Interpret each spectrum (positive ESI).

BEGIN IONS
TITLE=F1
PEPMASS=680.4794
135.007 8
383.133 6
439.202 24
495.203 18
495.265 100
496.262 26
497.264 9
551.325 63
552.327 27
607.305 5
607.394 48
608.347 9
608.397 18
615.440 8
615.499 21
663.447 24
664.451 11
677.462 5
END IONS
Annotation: Best ion formula, uncertain: C42H67NO4P+. Class: Organic phosphoric acids and derivatives. RT 9.8 min.
Peak formulas, by exact mass: 439.202: C26H32O4P+; 495.265: C30H40O4P+ (C12H27N lost); 496.262: C29H39NO4P+ (C13H28 lost); 551.325: C34H48O4P+ (C8H19N lost); 607.394: C38H56O4P+ (C4H11N lost)

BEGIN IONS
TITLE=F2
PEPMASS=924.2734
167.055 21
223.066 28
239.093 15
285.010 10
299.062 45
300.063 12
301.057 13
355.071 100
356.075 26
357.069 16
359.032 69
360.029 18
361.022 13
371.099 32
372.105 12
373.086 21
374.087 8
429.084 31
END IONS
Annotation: Likely siloxane background ion. RT 9.6 min.

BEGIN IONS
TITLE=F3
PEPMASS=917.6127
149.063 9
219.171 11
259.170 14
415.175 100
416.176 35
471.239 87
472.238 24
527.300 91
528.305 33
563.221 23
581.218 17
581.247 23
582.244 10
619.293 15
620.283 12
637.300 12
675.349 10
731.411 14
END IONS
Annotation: Tentatively CC(C)(C)c1cc(CCC(=O)OCC(CO)(COC(=O)CCc2cc(C(C)(C)C)c(O)c(C(C)(C)C)c2)COC(=O)CCc2cc(C(C)(C)C)c(O)c(C(C)(C)C)c2)cc(C(C)(C)C)c1O (C56H84O10, [M+H]+). A better scan would help confirm this. RT 8.6 min.
Peak formulas, by exact mass: 259.170: C17H23O2+; 415.175: C23H27O7+; 471.239: C27H35O7+; 527.300: C31H43O7+; 619.293: C36H43O9+; 637.300: C36H45O10+; 675.349: C40H51O9+
Structure candidates for C56H84O10 [M+H]+, most likely first: CC(C)(C)c1cc(CCC(=O)OCC(CO)(COC(=O)CCc2cc(C(C)(C)C)c(O)c(C(C)(C)C)c2)COC(=O)CCc2cc(C(C)(C)C)c(O)c(C(C)(C)C)c2)cc(C(C)(C)C)c1O, p=0.67; something else, p=0.33

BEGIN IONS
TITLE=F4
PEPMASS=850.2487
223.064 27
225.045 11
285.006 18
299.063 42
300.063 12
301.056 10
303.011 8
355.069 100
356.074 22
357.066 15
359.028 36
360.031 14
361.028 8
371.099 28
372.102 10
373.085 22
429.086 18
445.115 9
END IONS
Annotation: Likely siloxane background ion. RT 9.2 min.

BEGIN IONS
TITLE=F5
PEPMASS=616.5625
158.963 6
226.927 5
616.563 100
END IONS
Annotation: Best ion formula, uncertain: C40H74NO3+. A better scan would help confirm this. RT 10.5 min.

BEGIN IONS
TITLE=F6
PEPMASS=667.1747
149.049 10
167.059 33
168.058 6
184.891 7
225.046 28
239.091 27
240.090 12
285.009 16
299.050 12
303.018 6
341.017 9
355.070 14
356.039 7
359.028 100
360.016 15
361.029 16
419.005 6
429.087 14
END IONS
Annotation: Likely siloxane background ion. A better scan would help confirm this. RT 8.5 min.

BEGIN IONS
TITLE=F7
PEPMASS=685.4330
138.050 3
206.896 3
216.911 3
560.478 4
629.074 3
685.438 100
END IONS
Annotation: Ion formula C42H63NaO4P+; adduct and structure open. This ion alone may not settle the call. RT 9.7 min.

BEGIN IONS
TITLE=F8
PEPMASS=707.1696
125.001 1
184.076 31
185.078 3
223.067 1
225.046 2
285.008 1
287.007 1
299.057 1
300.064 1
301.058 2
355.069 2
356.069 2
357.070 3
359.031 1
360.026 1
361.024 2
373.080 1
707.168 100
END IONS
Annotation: Likely siloxane background ion. A better scan would help confirm this. RT 8.5 min.

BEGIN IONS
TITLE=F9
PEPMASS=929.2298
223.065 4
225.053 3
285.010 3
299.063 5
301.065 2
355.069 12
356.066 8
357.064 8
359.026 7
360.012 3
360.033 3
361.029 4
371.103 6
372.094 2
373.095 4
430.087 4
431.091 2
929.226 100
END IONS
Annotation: Likely siloxane background ion. RT 9.6 min.

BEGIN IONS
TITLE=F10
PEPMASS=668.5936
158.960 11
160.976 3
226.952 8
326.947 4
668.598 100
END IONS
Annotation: Best ion formula, uncertain: C44H78NO3+. A better scan would help confirm this. RT 10.6 min.

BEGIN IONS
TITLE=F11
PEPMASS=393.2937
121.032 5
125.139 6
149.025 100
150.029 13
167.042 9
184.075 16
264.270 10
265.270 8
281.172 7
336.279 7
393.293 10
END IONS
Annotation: Best ion formula, uncertain: C22H42NaO4+. A better scan would help confirm this. Some main peaks are unassigned, so the spectrum may be mixed. RT 8.2 min.

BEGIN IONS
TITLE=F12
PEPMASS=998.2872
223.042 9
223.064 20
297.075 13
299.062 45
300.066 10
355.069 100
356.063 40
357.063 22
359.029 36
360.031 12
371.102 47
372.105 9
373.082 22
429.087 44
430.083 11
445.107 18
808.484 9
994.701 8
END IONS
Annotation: Likely siloxane background ion. A better scan would help confirm this. RT 10.1 min.

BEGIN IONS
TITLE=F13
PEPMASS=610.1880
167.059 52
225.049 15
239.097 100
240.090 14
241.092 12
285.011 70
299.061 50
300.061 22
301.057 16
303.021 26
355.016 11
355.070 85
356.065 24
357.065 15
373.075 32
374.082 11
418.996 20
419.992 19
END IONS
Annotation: Likely siloxane background ion. RT 9.7 min.

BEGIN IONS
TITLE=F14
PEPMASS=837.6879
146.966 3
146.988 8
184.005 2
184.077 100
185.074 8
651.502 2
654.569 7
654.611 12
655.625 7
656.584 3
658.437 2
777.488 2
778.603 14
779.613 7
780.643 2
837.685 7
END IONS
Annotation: Best ion formula, uncertain: C47H95N2NaO6P+. RT 8.1 min.
Peak formulas, by exact mass: 184.077: C12H10NO+; 779.613: C43H85N2NaO6P+ (C4H10 lost); 837.685: C47H95N2NaO6P+ precursor

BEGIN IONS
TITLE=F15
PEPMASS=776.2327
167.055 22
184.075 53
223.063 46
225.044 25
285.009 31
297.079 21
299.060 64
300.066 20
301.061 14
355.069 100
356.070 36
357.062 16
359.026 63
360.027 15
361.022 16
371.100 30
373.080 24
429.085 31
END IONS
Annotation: Likely siloxane background ion. RT 8.9 min.

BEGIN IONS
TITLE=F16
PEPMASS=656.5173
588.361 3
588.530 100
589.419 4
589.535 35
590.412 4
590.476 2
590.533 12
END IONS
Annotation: Likely inorganic or metal-containing ion. RT 9.8 min.

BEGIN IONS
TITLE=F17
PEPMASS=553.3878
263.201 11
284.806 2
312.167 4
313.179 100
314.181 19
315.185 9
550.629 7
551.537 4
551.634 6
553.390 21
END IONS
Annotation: Best ion formula, uncertain: C30H58NaO5S+. RT 8.8 min.
Peak formulas, by exact mass: 313.179: C15H30NaO3S+; 553.390: C30H58NaO5S+ precursor
Structure candidates for C30H58O5S [M+Na]+, most likely first: Didodecyl 3,3'-sulphinylbispropionate, CCCCCCCCCCCCOC(=O)CC[S+]([O-])CCC(=O)OCCCCCCCCCCCC, p=0.37; something else, p=0.63

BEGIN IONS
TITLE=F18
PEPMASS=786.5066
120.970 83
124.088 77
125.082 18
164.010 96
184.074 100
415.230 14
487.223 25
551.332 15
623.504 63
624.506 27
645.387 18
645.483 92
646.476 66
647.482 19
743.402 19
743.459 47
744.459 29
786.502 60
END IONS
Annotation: Best ion formula, uncertain: C43H74NNaO8P+. This ion alone may not settle the call. RT 9.8 min.
Peak formulas, by exact mass: 120.970: C2H2O4P+; 487.223: C25H37NaO6P+; 645.387: C35H59NaO7P+ (C8H15NO lost); 743.459: C41H69NaO8P+ (C2H5N lost); 744.459: C40H68NNaO8P+ (C3H6 lost); 786.502: C43H74NNaO8P+ precursor

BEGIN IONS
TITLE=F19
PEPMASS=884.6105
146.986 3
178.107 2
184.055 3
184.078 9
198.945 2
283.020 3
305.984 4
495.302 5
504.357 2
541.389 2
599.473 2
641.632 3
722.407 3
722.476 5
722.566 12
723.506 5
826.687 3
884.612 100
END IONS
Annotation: Tentatively the lipid Hex2Cer 34:1;O2 (C46H87NO13, [M+Na]+). This ion alone may not settle the call. RT 8.2 min.
Peak formulas, by exact mass: 178.107: C7H16NO4+; 184.078: C12H10NO+; 504.357: C26H50NO8+; 722.476: C36H68NO13+ (C10H19Na lost); 723.506: C39H72NaO10+ (C7H15NO3 lost); 884.612: C46H87NNaO13+ precursor

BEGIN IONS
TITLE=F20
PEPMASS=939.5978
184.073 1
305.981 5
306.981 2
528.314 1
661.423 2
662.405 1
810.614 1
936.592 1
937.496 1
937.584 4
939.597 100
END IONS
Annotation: Tentatively the lipid PI 42:6 (C51H87O13P, [M+H]+). A better scan would help confirm this. RT 8.6 min.

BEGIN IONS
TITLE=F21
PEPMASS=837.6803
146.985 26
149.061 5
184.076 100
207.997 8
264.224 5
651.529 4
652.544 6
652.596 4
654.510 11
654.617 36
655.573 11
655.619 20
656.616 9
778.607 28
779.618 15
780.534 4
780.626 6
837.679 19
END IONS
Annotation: Best ion formula, uncertain: C47H95N2NaO6P+. RT 8.7 min.
Peak formulas, by exact mass: 146.985: C4H4O4P+; 149.061: C9H9O2+; 207.997: C3H8NNaO6P+; 778.607: C44H86NNaO6P+ (C3H9N lost); 780.626: C44H88NNaO6P+ (C3H7N lost); 837.679: C47H95N2NaO6P+ precursor

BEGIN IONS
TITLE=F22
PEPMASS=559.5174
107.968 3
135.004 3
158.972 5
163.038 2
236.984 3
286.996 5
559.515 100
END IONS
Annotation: Ion formula C34H68N2NaO2+; adduct and structure open. This ion alone may not settle the call. RT 9.8 min.

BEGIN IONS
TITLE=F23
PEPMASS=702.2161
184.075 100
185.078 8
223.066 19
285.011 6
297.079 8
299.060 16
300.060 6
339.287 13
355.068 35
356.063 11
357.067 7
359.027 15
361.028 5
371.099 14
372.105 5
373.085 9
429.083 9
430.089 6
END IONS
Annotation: Likely siloxane background ion. RT 8.5 min.

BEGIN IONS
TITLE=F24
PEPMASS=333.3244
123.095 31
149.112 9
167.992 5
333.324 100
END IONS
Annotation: Ion formula C22H41N2+; adduct and structure open. A better scan would help confirm this. RT 8.9 min.

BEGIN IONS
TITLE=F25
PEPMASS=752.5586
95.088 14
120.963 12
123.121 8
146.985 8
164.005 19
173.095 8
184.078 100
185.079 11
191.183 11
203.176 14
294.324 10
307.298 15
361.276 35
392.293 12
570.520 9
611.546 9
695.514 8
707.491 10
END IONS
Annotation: Best ion formula, uncertain: C43H79NO7P+. Some main peaks are unassigned, so the spectrum may be mixed. RT 8.2 min.

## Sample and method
Source given for the study: animalia
MS platform: maXis
Preparation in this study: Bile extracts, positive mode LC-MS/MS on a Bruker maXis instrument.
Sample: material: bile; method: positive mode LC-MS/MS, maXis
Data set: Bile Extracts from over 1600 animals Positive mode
Keywords: Bile Acids, Animals, Bile Salts
